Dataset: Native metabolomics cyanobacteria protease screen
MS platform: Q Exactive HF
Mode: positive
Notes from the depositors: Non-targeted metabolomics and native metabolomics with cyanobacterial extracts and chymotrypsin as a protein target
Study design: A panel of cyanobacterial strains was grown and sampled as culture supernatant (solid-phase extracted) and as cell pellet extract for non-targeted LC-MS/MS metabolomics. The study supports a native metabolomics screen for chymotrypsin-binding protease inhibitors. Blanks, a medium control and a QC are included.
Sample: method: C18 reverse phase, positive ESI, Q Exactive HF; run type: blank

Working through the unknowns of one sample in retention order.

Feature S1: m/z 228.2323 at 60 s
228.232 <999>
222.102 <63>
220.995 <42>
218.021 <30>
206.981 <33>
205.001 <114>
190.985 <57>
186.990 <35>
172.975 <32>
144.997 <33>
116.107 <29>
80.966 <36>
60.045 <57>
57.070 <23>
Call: Composition C14H30NO+; not identified further. A better scan would help confirm this.

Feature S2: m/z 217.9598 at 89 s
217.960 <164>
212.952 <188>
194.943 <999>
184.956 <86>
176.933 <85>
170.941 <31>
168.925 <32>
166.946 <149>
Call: Likely inorganic or metal-containing ion.

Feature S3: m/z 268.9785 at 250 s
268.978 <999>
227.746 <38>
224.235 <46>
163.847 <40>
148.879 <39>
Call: Likely inorganic or metal-containing ion.

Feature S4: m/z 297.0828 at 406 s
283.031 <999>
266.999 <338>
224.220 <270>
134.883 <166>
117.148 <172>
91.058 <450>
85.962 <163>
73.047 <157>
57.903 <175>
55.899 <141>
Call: Likely iron adduct ion: FeC10H25O4S+.

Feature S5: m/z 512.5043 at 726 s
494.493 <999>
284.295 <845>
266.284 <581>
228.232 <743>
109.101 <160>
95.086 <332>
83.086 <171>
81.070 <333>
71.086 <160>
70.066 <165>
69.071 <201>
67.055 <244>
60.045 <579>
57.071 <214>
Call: Tentatively the lipid Cer 32:0;O2 (C32H65NO3, [M+H]+).
Peak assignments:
  57.071 C4H9+
  60.045 C2H6NO+
  67.055 C5H7+
  69.071 C5H9+
  70.066 C4H8N+
  71.086 C5H11+
  81.070 C6H9+
  83.086 C6H11+
  95.086 C7H11+
  109.101 C8H13+
  228.232 C14H30NO+
  266.284 C18H36N+
  284.295 C18H38NO+

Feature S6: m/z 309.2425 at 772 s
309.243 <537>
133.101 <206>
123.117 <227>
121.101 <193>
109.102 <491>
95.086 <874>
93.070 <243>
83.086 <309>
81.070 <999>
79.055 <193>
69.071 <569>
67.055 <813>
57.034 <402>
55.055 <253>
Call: Tentatively the lipid MG 16:2 (C19H34O4, [M+H-H2O]+).
Peak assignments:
  55.055 C4H7+
  57.034 C3H5O+
  67.055 C5H7+
  69.071 C5H9+
  79.055 C6H7+
  81.070 C6H9+
  83.086 C6H11+
  93.070 C7H9+
  95.086 C7H11+
  109.102 C8H13+
  121.101 C9H13+ loss of C10H20O3
  123.117 C9H15+ loss of C10H18O3
  133.101 C10H13+ loss of C9H20O3
  309.243 C19H33O3+ (precursor)

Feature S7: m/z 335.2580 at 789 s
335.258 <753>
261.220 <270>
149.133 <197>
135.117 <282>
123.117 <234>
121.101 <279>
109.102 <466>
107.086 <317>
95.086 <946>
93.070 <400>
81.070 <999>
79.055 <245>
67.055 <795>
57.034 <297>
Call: Tentatively the lipid MG 18:3 (C21H36O4, [M+H-H2O]+).
Peak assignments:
  57.034 C3H5O+
  67.055 C5H7+
  79.055 C6H7+
  81.070 C6H9+
  93.070 C7H9+
  95.086 C7H11+
  107.086 C8H11+
  109.102 C8H13+
  121.101 C9H13+
  123.117 C9H15+
  135.117 C10H15+
  149.133 C11H17+ loss of C10H18O3
  335.258 C21H35O3+ (precursor)

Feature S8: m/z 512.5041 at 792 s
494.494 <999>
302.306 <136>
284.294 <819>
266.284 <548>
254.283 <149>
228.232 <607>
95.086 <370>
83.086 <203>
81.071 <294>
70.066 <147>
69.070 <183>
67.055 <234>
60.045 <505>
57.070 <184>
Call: Tentatively the lipid Cer 32:0;O2 (C32H65NO3, [M+H]+).
Peak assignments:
  57.070 C4H9+
  60.045 C2H6NO+
  67.055 C5H7+
  69.070 C5H9+
  70.066 C4H8N+
  81.071 C6H9+
  83.086 C6H11+
  95.086 C7H11+
  228.232 C14H30NO+
  302.306 C18H40NO2+
  494.494 C32H64NO2+ loss of H2O

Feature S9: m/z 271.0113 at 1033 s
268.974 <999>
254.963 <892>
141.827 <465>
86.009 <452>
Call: Likely inorganic or metal-containing ion.
